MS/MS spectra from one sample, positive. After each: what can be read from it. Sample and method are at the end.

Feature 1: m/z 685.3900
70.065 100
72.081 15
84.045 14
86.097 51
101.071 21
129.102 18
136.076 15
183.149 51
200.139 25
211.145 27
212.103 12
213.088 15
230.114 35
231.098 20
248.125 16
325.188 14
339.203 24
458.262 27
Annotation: Ion formula probably C30H53N8O10+. RT = 165 s.
Peak assignments: m/z 458.262 C20H36N5O7+ | m/z 231.098 C9H15N2O5+ | m/z 230.114 C9H16N3O4+ | m/z 212.103 C9H14N3O3+ | m/z 211.145 C11H19N2O2+ | m/z 200.139 C9H18N3O2+ | m/z 183.149 C10H19N2O+ | m/z 136.076 C8H10NO+ | m/z 101.071 C4H9N2O+ | m/z 86.097 C5H12N+ | m/z 84.045 C4H6NO+ | m/z 72.081 C4H10N+ | m/z 70.065 C4H8N+

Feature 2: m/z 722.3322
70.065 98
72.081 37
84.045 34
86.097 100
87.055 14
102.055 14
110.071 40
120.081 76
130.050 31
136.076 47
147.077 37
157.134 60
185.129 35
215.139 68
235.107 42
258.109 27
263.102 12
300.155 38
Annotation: Ion C32H48N7O12+, likely [M+H]+ of C32H47N7O12; structure open. RT = 166 s.
Peak assignments: m/z 300.155 C13H22N3O5+ | m/z 263.102 C13H15N2O4+ | m/z 258.109 C10H16N3O5+ | m/z 235.107 C10H13N5O2+• | m/z 215.139 C10H19N2O3+ | m/z 185.129 C9H17N2O2+ | m/z 157.134 C8H17N2O+ | m/z 147.077 C5H11N2O3+ | m/z 136.076 C8H10NO+ | m/z 130.050 C5H8NO3+ | m/z 120.081 C8H10N+ | m/z 110.071 C5H8N3+ | m/z 102.055 C4H8NO2+ | m/z 87.055 C3H7N2O+ | m/z 86.097 C5H12N+ | m/z 84.045 C4H6NO+ | m/z 72.081 C4H10N+ | m/z 70.065 C4H8N+

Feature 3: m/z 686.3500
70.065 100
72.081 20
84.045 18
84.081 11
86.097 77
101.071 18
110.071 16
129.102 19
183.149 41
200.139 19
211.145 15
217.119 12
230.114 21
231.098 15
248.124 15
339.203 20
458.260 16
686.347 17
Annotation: Ion C31H49N7NaO9+, likely [M+Na]+ of C31H49N7O9; structure open. This ion alone may not settle the call. RT = 165 s.
Peak assignments: m/z 686.347 C31H49N7NaO9+ precursor | m/z 230.114 C9H16N3O4+ | m/z 217.119 C9H17N2O4+ | m/z 211.145 C11H19N2O2+ | m/z 200.139 C9H18N3O2+ | m/z 183.149 C10H19N2O+ | m/z 110.071 C5H8N3+ | m/z 101.071 C4H9N2O+ | m/z 86.097 C5H12N+ | m/z 84.081 C5H10N+ | m/z 84.045 C4H6NO+ | m/z 72.081 C4H10N+ | m/z 70.065 C4H8N+

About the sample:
Species: Mus musculus
Acquired on: Q Exactive
Run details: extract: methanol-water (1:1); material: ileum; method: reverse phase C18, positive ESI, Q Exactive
Project: ABX 3D Mouse Plates 1-16
Accession: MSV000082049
